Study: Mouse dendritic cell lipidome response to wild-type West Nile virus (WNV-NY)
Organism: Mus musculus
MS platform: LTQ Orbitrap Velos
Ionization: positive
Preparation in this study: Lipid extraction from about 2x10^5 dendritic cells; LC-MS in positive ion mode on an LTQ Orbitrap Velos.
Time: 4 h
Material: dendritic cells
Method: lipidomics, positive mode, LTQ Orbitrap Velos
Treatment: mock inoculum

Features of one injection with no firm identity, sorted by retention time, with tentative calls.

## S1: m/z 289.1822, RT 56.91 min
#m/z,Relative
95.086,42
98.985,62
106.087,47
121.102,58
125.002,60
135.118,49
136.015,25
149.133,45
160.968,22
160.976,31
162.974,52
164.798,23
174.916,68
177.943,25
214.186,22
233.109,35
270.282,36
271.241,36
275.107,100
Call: Tentative composition C18H25O3+. This scan alone may not settle the call.

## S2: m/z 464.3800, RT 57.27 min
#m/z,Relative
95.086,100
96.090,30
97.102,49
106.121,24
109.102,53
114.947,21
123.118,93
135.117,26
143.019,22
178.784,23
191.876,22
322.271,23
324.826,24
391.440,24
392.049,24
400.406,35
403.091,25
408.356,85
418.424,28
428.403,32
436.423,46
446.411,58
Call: Neutral losses: HCl to 428.403. By mass alone: 123.118 C9H15+, 109.102 C8H13+, 97.102 C7H13+, 95.086 C7H11+.

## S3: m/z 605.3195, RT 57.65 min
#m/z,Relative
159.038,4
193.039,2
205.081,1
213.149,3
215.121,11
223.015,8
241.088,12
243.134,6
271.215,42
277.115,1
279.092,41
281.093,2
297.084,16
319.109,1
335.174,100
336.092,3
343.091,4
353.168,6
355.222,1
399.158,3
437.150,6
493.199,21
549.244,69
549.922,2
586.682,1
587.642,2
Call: Composition C33H51O6P2+; not identified further. This scan alone may not settle the call.
